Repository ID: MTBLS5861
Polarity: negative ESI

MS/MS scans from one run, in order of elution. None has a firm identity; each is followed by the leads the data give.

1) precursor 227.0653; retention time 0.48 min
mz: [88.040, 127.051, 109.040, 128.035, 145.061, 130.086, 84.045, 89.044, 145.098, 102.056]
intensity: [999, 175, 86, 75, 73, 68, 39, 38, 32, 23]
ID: Unknown.

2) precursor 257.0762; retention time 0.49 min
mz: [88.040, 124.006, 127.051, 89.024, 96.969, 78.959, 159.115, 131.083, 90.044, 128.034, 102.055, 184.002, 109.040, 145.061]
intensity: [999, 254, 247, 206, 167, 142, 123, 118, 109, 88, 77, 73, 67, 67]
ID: Unassigned.

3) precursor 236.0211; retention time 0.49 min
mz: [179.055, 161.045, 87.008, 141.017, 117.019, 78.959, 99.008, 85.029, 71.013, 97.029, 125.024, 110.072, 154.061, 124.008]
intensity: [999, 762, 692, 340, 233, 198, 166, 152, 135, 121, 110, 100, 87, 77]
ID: No confident match or formula.

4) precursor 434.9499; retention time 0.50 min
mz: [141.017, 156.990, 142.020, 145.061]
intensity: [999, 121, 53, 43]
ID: Reads as salt cluster ion (C8H15O12PNaK2-). (p = 0.89)

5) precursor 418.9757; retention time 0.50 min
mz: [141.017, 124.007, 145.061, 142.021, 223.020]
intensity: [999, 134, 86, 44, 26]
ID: Reads as salt cluster ion (C10H15O10Na2K2-). (p = 0.70)

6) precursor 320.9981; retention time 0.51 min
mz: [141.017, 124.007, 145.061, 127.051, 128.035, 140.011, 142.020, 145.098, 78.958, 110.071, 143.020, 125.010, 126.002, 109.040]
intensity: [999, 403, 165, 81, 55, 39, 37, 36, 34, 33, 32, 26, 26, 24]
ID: Tentative formulas, best first: C8H9N4O6S2- (85% of fragment height). The first would be C8H10N4O6S2 as [M-H]-. If C8H9N4O6S2-: assigned ions: 145.061 C5H9N2O3-, 128.035 C5H6NO3-, 127.051 C5H7N2O2-, 124.007 C2H6NO3S-.

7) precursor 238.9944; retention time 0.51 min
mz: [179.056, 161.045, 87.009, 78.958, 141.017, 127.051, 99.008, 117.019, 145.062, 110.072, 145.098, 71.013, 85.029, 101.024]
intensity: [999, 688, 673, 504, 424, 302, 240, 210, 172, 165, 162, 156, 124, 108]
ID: Mass differences fit H3PO4 to 141.017.

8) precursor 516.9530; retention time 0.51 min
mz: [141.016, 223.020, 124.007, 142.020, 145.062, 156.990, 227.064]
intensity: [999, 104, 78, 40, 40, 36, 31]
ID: Reads as salt cluster ion (C10H18O14PNa2K2-). (p = 0.90)

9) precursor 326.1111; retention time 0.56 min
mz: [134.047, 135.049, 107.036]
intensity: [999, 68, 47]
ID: Likely Adenosine, Nc1ncnc2c1ncn2C1OC(CO)C(O)C1O (C10H13N5O4, [M+CH3COO]-). (p = 0.71).
Structure candidates for C10H13N5O4 [M+CH3COO]-, most likely first: Adenosine, Nc1ncnc2c1ncn2C1OC(CO)C(O)C1O: 71%; other: 29%

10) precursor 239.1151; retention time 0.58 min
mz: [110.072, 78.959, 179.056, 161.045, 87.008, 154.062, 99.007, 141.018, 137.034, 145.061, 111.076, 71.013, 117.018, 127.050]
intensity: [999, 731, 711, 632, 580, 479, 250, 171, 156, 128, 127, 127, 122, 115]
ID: Mass differences fit C5H7NO3 to 110.072. The spectrum may be mixed.

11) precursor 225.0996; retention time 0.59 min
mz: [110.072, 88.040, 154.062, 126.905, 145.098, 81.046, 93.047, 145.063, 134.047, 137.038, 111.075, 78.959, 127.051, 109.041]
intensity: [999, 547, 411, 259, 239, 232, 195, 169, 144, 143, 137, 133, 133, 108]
annotation: ["C5H8N3-", "C3H6NO2-", "C6H8N3O2- loss of C3H5NO", null, null, "C4H5N2-", "C5H5N2-", "C5H9N2O3- loss of C4H4N2", null, null, null, null, "C5H7N2O2- loss of C4H6N2O", "C5H5N2O-"]
ID: [M-H]- of C9H14N4O3; best candidate, uncertain: Carnosine, NCCC(=O)NC(Cc1cnc[nH]1)C(=O)O. (p = 0.69).
Structure candidates for C9H14N4O3 [M-H]-, most likely first: Carnosine, NCCC(=O)NC(Cc1cnc[nH]1)C(=O)O: 69%; Alanylhistidine, CC(N)C(=O)NC(Cc1cnc[nH]1)C(=O)O: 7%; other: 24%

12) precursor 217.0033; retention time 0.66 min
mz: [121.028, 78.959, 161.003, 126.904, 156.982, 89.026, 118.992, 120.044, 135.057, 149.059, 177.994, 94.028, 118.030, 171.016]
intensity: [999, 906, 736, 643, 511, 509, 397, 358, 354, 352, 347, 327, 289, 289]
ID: Mass differences fit C2H4O2 to 156.982.

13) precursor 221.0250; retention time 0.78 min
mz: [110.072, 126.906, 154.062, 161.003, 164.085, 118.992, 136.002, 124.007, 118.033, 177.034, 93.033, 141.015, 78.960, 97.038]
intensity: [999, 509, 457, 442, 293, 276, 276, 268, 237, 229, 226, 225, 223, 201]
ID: Mass differences fit CO2 to 177.034, C2H4O2 to 161.003.

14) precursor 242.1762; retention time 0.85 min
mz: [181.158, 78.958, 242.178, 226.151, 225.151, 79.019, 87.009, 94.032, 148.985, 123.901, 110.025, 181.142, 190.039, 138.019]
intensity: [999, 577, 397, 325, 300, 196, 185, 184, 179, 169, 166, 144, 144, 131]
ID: Unknown.

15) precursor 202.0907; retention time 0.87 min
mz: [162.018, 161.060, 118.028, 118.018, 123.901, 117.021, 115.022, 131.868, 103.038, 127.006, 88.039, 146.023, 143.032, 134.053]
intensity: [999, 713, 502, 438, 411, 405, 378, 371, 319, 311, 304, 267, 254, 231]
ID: Unassigned.

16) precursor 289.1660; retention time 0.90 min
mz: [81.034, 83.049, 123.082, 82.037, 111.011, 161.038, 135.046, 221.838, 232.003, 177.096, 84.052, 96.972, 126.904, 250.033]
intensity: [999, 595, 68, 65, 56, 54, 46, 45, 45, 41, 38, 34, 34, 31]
annotation: ["C5H5O-", "C5H7O-", "C8H11O-", null, null, null, "C8H7O2-", null, null, null, null, null, null, null]
ID: Ion formula probably C14H25O6-. (p = 0.56)

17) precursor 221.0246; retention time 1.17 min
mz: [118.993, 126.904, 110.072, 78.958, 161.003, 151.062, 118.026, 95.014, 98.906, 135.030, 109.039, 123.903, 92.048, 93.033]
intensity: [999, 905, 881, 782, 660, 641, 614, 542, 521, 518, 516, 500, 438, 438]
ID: Mass differences fit C2H4O2 to 161.003.

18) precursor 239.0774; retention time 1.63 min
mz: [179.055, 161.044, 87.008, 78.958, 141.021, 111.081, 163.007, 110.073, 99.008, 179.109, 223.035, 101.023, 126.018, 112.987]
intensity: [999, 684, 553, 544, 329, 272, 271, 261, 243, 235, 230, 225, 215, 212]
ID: Mass differences fit C2H4O2 to 179.055. Tentative formulas, best first: C12H15O3S- (63% of fragment height).

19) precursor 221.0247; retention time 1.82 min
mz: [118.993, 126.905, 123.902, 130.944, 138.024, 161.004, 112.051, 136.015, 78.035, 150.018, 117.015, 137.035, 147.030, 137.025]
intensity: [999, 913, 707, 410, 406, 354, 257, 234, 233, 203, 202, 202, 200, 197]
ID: No annotation.

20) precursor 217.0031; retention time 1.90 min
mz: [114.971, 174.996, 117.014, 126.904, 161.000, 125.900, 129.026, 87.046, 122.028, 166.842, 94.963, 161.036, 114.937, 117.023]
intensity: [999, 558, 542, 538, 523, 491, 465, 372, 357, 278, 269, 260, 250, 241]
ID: Not annotated.

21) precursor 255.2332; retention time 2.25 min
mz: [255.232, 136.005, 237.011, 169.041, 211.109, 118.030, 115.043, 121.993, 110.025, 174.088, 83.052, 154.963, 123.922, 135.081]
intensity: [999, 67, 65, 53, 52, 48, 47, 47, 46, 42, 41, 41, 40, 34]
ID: No annotation.

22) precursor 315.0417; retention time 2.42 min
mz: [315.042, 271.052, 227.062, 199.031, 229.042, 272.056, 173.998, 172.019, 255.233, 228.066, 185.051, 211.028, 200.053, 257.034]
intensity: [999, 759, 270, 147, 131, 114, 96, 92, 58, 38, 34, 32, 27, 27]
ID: Mass differences fit CO2 to 271.052, C3H2O3 to 229.042. Tentative formulas, best first: C10H11N4O6S- (74% of fragment height). The first would be C10H12N4O6S as [M-H]-. If C10H11N4O6S-: fragment formulas: 271.052 C9H11N4O4S-, 227.062 C8H11N4O2S-, 185.051 C6H9N4OS-, 173.998 C4H4N3O3S-, 172.019 C5H6N3O2S-.

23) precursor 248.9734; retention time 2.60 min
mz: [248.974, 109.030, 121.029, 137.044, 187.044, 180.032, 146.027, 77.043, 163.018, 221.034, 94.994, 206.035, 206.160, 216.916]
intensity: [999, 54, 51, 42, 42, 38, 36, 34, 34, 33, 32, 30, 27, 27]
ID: No confident match or formula.

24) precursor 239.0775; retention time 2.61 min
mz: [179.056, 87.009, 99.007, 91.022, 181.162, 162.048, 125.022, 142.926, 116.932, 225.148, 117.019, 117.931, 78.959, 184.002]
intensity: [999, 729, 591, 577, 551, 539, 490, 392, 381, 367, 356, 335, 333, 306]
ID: Mass differences fit C2H4O2 to 179.056.

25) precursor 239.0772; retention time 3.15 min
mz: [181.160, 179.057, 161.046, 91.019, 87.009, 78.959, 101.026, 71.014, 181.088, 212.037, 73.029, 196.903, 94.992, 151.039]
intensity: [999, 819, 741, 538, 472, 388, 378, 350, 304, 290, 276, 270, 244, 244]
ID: Not annotated.

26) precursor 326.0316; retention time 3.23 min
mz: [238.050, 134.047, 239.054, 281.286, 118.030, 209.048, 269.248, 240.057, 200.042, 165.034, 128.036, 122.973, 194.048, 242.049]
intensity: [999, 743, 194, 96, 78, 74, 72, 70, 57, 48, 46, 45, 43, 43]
annotation: ["C14H8NO3- loss of C2O4", null, null, null, null, null, null, null, null, null, null, null, null, null]
ID: Ion formula probably C16H8NO7-. (p = 0.54)

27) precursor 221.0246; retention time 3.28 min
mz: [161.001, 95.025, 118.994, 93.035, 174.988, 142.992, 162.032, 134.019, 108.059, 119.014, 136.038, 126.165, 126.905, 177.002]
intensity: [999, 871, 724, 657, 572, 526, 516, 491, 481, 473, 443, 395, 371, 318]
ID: Mass differences fit C2H4O2 to 161.001.

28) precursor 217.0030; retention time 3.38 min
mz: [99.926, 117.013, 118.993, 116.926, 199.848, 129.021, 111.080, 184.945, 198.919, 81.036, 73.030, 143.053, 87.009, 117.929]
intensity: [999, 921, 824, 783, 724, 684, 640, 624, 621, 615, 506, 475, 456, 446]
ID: No confident match or formula.

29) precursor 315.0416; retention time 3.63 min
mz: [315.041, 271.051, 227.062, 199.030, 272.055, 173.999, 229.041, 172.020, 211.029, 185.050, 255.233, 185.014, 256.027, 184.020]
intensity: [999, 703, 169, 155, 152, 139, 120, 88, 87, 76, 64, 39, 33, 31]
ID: Mass differences fit CO2 to 271.051, C3H2O3 to 229.041. Tentative formulas, best first: C10H11N4O6S- (83% of fragment height). The first would be C10H12N4O6S as [M-H]-. If C10H11N4O6S-: peaks explained: 271.051 C9H11N4O4S-, 229.041 C7H9N4O3S-, 227.062 C8H11N4O2S-, 185.050 C6H9N4OS-, 184.020 C6H6N3O2S-.
